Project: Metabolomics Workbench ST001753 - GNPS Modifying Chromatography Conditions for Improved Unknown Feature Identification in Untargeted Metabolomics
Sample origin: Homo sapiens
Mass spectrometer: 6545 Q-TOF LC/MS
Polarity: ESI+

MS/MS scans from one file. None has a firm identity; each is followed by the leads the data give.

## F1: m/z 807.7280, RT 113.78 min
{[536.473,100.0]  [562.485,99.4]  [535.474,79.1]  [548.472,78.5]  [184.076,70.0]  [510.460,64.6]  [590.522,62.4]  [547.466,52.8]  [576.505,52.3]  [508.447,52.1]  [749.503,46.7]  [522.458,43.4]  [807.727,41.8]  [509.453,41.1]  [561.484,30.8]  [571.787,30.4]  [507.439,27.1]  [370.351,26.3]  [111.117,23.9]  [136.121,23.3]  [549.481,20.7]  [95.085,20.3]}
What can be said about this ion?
By mass alone: 111.117 C8H15+, 95.085 C7H11+.

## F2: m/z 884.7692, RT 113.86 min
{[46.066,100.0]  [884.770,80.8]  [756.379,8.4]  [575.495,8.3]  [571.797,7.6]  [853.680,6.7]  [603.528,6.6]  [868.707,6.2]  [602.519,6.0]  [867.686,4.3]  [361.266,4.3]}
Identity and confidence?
Best ion formula, uncertain: C56H102NO6+.

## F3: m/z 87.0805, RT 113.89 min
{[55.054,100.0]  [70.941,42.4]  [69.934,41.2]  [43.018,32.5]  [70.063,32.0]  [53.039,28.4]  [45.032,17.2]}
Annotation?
Neutral losses: CH4O to 55.054. By mass alone: 55.054 C4H7+, 45.032 C2H5O+, 43.018 C2H3O+.

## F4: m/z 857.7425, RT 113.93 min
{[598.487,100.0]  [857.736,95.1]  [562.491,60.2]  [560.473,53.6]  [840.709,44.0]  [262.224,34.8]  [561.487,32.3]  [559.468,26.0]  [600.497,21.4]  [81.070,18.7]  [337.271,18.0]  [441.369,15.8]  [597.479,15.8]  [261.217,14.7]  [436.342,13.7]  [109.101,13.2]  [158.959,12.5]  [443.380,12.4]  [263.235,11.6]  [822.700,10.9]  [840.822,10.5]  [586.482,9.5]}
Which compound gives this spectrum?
By mass alone: 109.101 C8H13+, 81.070 C6H9+.

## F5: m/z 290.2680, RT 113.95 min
{[242.246,100.0][C15H32NO+]  [290.267,52.3][precursor]  [112.969,32.2]  [184.900,26.2]  [88.075,22.2][C4H10NO+]  [167.870,20.0]  [57.070,18.5][C4H9+]  [168.865,16.9]  [180.888,16.8]  [217.986,15.5]  [104.070,12.5][C4H10NO2+]  [74.060,12.1][C3H8NO+]  [110.960,11.9]  [154.891,10.5]  [114.985,10.2]  [102.088,9.6]  [151.875,8.6]  [56.050,8.0][C3H6N+]  [272.249,7.7]  [198.877,7.6]  [180.868,7.5]  [58.063,6.7]}
Annotation?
Best ion formula, uncertain: C16H36NO3+.

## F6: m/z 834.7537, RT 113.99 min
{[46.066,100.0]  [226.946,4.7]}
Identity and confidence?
Best ion formula, uncertain: C52H100NO6+.

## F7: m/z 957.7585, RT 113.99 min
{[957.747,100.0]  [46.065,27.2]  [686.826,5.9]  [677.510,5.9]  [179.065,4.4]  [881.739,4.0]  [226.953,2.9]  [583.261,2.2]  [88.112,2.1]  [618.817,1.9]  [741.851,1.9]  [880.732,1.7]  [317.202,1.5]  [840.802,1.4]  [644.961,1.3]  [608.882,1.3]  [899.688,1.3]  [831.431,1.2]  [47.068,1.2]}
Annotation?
By mass alone: 88.112 C5H14N+, 46.065 C2H8N+.

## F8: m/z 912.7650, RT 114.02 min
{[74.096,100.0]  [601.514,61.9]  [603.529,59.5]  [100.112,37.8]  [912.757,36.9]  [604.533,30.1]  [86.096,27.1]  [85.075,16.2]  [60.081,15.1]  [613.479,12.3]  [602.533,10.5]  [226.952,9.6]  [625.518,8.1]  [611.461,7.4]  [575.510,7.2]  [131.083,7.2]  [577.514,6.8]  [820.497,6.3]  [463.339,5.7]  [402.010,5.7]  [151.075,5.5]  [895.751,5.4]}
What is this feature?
By mass alone: 100.112 C6H14N+, 86.096 C5H12N+, 85.075 C4H9N2+, 74.096 C4H12N+, 60.081 C3H10N+.

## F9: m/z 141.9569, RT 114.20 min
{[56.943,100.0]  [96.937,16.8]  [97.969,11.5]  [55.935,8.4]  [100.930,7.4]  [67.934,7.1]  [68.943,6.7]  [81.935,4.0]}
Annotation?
Reads as inorganic or metal-containing ion.

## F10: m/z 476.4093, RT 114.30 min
{[431.353,100.0][C28H47O3+]  [46.065,40.7][C2H8N+]  [167.071,29.5][C9H11O3+]  [432.361,27.9]  [71.086,22.5][C5H11+]  [69.069,20.6][C5H9+]  [207.098,20.5]  [120.089,20.1]  [221.118,19.2][C13H17O3+]  [95.085,18.4][C7H11+]  [443.802,18.1]  [175.073,17.6]  [413.337,15.6]  [43.053,14.1]  [415.787,13.2]  [109.100,12.7][C8H13+]  [181.082,11.3]  [277.282,11.0]  [409.177,10.6]  [394.993,10.5]  [173.129,8.5]  [100.109,8.1]}
Best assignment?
Best ion formula, uncertain: C30H54NO3+.

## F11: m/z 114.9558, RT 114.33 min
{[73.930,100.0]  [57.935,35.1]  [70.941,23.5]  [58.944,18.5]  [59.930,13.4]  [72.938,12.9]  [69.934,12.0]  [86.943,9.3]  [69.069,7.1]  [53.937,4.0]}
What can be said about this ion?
Reads as inorganic or metal-containing ion.

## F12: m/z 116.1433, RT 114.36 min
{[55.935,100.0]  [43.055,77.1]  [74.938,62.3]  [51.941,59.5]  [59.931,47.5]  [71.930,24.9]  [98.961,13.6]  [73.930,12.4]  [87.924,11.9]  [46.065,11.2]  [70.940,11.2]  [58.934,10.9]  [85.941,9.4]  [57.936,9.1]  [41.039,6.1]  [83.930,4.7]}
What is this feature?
Ion C7H18N+, likely [M+H]+ of C7H17N; structure open. Some main peaks are unassigned, so the spectrum may be mixed.

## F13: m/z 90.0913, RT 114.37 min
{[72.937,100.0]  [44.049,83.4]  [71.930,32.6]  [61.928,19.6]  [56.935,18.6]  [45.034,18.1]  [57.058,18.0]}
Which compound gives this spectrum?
Ion C4H12NO+, likely [M+H]+ of C4H11NO; structure open. Some main peaks are unassigned, so the spectrum may be mixed.

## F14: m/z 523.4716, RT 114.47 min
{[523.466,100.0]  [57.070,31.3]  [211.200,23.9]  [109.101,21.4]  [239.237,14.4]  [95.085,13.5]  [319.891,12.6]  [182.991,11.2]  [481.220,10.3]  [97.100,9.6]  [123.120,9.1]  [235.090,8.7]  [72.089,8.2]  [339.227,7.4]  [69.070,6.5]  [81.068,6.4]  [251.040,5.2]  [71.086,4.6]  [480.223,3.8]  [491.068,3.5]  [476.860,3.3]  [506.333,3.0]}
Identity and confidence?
By mass alone: 109.101 C8H13+, 71.086 C5H11+, 69.070 C5H9+, 57.070 C4H9+.

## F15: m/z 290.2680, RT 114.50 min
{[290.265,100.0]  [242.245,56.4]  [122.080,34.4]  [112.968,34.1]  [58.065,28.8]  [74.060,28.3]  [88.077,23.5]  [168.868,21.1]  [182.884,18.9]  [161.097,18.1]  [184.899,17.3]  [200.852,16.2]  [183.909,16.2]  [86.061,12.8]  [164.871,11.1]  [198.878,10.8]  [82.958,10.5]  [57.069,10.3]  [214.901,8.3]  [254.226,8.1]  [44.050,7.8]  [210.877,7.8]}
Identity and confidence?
By mass alone: 122.080 C4H12NO3+, 86.061 C4H8NO+, 74.060 C3H8NO+, 58.065 C3H8N+, 57.069 C4H9+, 44.050 C2H6N+.

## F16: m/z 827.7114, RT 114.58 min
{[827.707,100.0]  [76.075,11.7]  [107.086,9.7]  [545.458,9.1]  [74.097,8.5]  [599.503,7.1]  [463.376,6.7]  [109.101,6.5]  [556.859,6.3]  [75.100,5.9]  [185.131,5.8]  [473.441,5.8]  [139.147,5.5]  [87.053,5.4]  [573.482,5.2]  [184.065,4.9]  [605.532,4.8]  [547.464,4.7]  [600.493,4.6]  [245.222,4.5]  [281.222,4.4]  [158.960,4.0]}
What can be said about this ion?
Best ion formula, uncertain: C53H95O6+.

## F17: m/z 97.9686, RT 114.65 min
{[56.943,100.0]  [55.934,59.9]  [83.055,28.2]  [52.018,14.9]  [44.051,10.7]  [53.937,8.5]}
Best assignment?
Reads as inorganic or metal-containing ion.

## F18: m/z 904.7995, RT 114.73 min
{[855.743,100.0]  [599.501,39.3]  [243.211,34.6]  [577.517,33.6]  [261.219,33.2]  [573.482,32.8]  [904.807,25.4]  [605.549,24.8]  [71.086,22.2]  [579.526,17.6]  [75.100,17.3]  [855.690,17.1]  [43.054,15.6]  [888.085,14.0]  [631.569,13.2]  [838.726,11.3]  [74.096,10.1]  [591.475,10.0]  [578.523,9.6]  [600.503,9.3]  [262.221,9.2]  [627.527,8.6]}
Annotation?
By mass alone: 74.096 C4H12N+, 71.086 C5H11+, 43.054 C3H7+.

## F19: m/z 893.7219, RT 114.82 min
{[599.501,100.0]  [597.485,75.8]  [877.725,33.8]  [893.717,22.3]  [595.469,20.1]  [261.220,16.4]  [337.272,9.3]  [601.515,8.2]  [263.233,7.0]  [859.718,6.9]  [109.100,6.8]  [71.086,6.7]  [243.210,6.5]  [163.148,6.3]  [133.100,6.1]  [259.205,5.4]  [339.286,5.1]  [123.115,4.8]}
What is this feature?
By mass alone: 163.148 C12H19+, 71.086 C5H11+.

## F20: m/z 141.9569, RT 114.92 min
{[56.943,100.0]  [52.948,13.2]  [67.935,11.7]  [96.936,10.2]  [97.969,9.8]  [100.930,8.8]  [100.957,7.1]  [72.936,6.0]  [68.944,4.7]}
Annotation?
Reads as inorganic or metal-containing ion.

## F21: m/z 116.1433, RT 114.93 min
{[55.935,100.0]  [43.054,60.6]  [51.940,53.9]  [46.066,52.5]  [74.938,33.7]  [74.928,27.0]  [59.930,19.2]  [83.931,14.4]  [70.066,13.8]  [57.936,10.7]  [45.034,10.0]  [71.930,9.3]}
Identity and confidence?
Ion C7H18N+, likely [M+H]+ of C7H17N; structure open. Some main peaks are unassigned, so the spectrum may be mixed.

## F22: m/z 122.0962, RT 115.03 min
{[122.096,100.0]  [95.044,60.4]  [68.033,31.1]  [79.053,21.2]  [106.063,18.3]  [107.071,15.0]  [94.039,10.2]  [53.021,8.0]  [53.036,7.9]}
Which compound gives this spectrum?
Best ion formula, uncertain: C8H12N+. This scan alone may not settle the call.
